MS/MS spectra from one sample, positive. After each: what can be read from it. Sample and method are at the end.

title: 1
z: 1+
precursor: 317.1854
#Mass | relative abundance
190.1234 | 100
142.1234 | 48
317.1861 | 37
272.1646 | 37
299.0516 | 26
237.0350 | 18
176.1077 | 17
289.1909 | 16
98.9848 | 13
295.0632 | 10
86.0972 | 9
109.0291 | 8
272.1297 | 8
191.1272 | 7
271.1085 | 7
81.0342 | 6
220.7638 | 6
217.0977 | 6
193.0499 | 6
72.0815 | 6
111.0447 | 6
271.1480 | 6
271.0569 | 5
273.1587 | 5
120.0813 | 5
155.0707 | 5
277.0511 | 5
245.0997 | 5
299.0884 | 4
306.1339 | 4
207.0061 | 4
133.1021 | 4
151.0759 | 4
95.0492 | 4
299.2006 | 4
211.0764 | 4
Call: Formula candidates: C18H25N2O3+ (60% of fragment height). Precursor loses CO to 289.1909, CH3NO to 272.1646. Fragments with one fitting formula: 155.0707 C8H11O3+, 142.1234 C8H16NO+, 120.0813 C8H10N+, 111.0447 C6H7O2+, 109.0291 C6H5O2+, 86.0972 C5H12N+, 81.0342 C5H5O+, 72.0815 C4H10N+. RT 11.4 min.

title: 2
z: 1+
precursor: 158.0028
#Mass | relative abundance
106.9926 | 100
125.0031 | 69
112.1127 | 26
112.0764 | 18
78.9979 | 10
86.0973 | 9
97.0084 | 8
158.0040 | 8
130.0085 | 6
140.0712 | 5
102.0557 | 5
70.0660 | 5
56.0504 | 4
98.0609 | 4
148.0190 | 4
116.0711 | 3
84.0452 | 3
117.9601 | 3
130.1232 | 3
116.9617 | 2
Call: No annotation. RT 11.4 min.

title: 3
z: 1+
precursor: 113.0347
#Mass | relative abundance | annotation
113.0352 | 100 | C4H5N2O2+ (precursor)
70.0296 | 28 | C3H4NO+ loss of HNCO
96.0088 | 16 | C4H2NO2+ loss of NH3
68.0503 | 7 | 
90.0015 | 6 | 
96.0452 | 5 | 
70.0660 | 4 | 
72.9380 | 3 | 
67.0552 | 3 | 
95.0246 | 3 | C4H3N2O+ loss of H2O
95.0134 | 3 | 
96.0817 | 2 | 
89.0028 | 2 | 
69.0707 | 2 | 
79.0554 | 2 | 
95.0499 | 2 | 
86.0609 | 1 | 
80.9964 | 1 | 
71.0500 | 1 | 
95.0611 | 1 | 
90.9486 | 1 | 
60.9584 | 1 | 
72.0451 | 1 | 
72.0816 | 1 | 
69.0344 | 1 | 
55.0189 | 1 | 
81.0150 | 1 | 
81.0341 | 1 | 
85.0655 | 1 | 
99.0065 | 1 | 
55.0550 | 1 | 
90.0390 | 1 | 
Call: [M+H]+ of C4H4N2O2, probably Uracil, O=c1cc[nH]c(=O)[nH]1. Estimated probability 0.76. RT 11.4 min.
Possible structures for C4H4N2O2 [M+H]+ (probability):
0.76 Uracil, O=c1cc[nH]c(=O)[nH]1
0.24 other

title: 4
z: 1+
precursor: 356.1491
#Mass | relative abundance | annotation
137.0600 | 100 | C8H9O2+
81.0341 | 63 | C5H5O+
339.2137 | 54 | 
216.1240 | 54 | 
186.0917 | 49 | C12H12NO+
211.0762 | 45 | C14H11O2+
338.2266 | 43 | 
310.1446 | 40 | C19H20NO3+ loss of CH2O2
338.1050 | 39 | 
217.1295 | 38 | 
244.0967 | 34 | 
269.0938 | 33 | 
310.1085 | 33 | C18H16NO4+ loss of C2H6O
191.0713 | 31 | C11H11O3+
306.1265 | 31 | 
81.0703 | 30 | C6H9+
138.0633 | 28 | 
242.0820 | 28 | C14H12NO3+
Call: Ion formula probably C20H22NO5+. Estimated probability 0.76. RT 11.4 min.

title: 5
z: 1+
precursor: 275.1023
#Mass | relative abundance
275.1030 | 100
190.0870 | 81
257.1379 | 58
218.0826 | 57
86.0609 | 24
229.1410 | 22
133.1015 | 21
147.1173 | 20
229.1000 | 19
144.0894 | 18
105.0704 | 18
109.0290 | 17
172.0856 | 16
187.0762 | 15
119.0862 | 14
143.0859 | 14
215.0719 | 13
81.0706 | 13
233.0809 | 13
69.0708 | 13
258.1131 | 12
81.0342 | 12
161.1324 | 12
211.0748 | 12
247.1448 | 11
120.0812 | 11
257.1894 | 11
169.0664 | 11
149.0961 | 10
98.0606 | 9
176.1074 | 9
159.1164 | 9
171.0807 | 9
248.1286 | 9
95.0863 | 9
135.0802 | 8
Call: Fragments with one fitting formula: 143.0859 C11H11+, 133.1015 C10H13+, 120.0812 C8H10N+, 119.0862 C9H11+, 109.0290 C6H5O2+, 105.0704 C8H9+, 98.0606 C5H8NO+, 95.0863 C7H11+, 86.0609 C4H8NO+, 81.0706 C6H9+, 81.0342 C5H5O+, 69.0708 C5H9+. RT 11.4 min.

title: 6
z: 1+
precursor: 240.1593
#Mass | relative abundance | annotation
194.1184 | 100 | C11H16NO2+ loss of C2H6O
126.0555 | 69 | C6H8NO2+
222.1498 | 42 | C13H20NO2+ loss of H2O
81.0345 | 24 | C5H5O+
222.1133 | 23 | 
194.1525 | 22 | 
137.0967 | 20 | C9H13O+
223.1082 | 16 | 
217.1028 | 16 | 
140.0349 | 13 | C6H6NO3+
194.0817 | 12 | 
69.0707 | 12 | C5H9+
240.1582 | 11 | C13H22NO3+ (precursor)
177.1031 | 10 | 
135.0920 | 10 | 
181.0982 | 10 | 
176.0720 | 9 | 
86.0970 | 9 | C5H12N+
212.1083 | 8 | 
111.0444 | 8 | C6H7O2+
212.1289 | 8 | C11H18NO3+ loss of C2H4
164.0717 | 7 | 
163.0870 | 7 | 
182.1185 | 7 | C10H16NO2+ loss of C3H6O
212.0738 | 7 | 
192.0668 | 6 | 
90.0641 | 6 | 
138.0548 | 6 | C7H8NO2+
195.1147 | 6 | 
152.0711 | 5 | C8H10NO2+ loss of C5H12O
73.0291 | 5 | C3H5O2+
154.0873 | 5 | C8H12NO2+ loss of C5H10O
198.1123 | 5 | 
166.1232 | 5 | C10H16NO+ loss of C3H6O2
60.0327 | 5 | 
222.0759 | 5 | 
Call: Ion formula probably C13H22NO3+. Estimated probability 0.74. RT 11.4 min.

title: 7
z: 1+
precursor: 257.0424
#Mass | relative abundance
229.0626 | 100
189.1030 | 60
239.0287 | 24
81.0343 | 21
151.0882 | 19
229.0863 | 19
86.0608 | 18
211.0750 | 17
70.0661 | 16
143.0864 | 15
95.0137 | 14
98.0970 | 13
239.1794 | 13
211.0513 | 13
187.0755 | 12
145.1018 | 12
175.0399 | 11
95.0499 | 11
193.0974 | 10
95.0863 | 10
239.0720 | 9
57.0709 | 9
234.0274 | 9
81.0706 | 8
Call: Fragments with one fitting formula: 95.0499 C6H7O+, 95.0137 C5H3O2+, 86.0608 C4H8NO+, 81.0343 C5H5O+, 70.0661 C4H8N+. RT 11.4 min.

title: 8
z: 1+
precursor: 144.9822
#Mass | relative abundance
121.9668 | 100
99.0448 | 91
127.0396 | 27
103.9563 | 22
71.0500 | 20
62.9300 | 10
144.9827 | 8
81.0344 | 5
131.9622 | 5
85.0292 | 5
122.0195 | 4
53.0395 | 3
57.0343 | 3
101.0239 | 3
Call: Reads as inorganic or metal-containing ion. A better scan would help confirm this. Estimated probability 0.78. RT 11.4 min.

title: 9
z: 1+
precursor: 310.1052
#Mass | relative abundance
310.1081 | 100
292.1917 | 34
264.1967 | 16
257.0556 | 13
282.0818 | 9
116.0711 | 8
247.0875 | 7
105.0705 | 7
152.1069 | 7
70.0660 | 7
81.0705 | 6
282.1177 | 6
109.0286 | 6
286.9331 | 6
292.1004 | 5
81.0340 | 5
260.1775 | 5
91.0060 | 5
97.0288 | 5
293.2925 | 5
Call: The ion is C16H17NNaO4+. This ion alone may not settle the call. RT 11.4 min.

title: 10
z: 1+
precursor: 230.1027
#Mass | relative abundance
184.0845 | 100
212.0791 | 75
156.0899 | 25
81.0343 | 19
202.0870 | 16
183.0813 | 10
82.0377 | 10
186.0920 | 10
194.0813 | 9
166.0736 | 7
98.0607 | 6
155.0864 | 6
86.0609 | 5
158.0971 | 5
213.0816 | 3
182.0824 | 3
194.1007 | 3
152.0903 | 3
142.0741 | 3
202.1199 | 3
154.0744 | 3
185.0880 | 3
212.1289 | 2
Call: Ion formula probably C10H16NO5+. The call may need more than this one scan. Much of the strong signal is not assigned to this ion. RT 11.4 min.

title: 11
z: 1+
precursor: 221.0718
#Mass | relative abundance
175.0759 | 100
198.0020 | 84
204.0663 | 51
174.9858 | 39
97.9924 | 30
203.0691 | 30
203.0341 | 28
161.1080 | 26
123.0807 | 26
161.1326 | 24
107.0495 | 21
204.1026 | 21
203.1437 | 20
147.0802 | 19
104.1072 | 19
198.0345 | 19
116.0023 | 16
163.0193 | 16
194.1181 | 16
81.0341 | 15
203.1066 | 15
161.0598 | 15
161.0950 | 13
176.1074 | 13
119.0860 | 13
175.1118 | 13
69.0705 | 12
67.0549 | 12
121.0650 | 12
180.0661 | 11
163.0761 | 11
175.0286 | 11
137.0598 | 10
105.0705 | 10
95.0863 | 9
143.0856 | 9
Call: Fragments with one fitting formula: 143.0856 C11H11+, 121.0650 C8H9O+, 119.0860 C9H11+, 107.0495 C7H7O+, 105.0705 C8H9+, 95.0863 C7H11+, 81.0341 C5H5O+, 69.0705 C5H9+, 67.0549 C5H7+. RT 11.4 min.

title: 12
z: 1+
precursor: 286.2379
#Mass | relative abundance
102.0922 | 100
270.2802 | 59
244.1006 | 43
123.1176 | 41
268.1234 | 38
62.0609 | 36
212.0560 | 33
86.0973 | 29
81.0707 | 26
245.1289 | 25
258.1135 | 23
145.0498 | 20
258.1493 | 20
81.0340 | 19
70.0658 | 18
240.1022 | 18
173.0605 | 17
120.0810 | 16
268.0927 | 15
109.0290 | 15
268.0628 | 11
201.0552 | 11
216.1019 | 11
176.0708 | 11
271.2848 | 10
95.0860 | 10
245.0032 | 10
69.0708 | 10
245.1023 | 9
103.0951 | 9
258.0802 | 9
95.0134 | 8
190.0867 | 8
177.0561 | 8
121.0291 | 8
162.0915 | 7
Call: Ion formula probably C16H32NO3+. RT 11.4 min.

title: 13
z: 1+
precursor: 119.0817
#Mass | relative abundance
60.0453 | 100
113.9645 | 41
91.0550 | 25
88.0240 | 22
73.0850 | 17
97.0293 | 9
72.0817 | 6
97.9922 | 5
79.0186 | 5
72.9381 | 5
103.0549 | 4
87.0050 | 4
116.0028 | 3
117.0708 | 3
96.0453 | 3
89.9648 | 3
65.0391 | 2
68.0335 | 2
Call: Ion formula probably C4H11N2O2+. This ion alone may not settle the call. RT 11.4 min.

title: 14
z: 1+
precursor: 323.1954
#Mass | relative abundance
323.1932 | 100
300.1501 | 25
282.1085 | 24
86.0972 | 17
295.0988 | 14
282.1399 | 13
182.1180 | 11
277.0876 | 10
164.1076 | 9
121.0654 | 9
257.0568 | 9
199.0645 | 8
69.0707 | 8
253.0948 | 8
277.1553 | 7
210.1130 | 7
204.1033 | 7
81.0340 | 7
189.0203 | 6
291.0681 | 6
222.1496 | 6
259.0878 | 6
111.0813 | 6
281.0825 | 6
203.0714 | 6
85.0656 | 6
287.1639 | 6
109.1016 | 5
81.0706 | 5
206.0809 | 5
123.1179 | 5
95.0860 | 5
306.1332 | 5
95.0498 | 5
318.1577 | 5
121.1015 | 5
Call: Precursor loses C2H6O to 277.1553. Fragments with one fitting formula: 164.1076 C10H14NO+, 123.1179 C9H15+, 121.1015 C9H13+, 121.0654 C8H9O+, 111.0813 C7H11O+, 109.1016 C8H13+, 95.0860 C7H11+, 95.0498 C6H7O+, 86.0972 C5H12N+, 85.0656 C5H9O+, 81.0706 C6H9+, 81.0340 C5H5O+, 69.0707 C5H9+. RT 11.4 min.

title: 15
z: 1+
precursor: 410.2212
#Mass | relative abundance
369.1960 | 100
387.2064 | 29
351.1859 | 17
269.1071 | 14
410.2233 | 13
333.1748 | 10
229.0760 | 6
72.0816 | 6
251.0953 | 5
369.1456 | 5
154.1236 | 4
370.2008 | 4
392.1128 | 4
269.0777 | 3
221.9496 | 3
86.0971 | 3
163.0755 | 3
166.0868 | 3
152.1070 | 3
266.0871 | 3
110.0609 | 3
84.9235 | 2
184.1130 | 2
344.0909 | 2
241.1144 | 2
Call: Formula candidates: C18H36NO7S+ (65% of fragment height). Fragments with one fitting formula: 72.0816 C4H10N+. RT 11.4 min.

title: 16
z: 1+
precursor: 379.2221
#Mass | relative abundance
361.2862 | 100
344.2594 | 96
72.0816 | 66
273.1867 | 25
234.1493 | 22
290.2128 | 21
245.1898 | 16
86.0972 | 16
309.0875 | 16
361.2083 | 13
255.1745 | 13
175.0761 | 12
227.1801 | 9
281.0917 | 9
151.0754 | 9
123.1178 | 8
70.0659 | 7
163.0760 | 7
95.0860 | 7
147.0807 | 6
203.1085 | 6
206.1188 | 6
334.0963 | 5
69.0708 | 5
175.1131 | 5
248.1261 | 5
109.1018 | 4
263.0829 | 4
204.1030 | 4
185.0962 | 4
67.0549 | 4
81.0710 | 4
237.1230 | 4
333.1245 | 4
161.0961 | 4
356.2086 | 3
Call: Fragments with one fitting formula: 123.1178 C9H15+, 95.0860 C7H11+, 86.0972 C5H12N+, 72.0816 C4H10N+, 70.0659 C4H8N+, 69.0708 C5H9+. RT 11.4 min.

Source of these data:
Source given for the study: cereal vinegar sediment (food)
Instrument: Q Exactive HF-X
Study design: Untargeted LC-MS/MS profiling of the metabolite composition of cereal vinegar sediment, a precipitate from traditional grain vinegar. Runs are replicate extracts of the same sediment in positive mode; the hepatoprotective mouse study is not part of these runs.
Method: positive mode, HSS T3, Q Exactive HF-X
Extract: 80% methanol
Material: cereal vinegar sediment
Data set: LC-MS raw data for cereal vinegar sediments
Tags: cereal vinegar sediment, LC-MS
Accession: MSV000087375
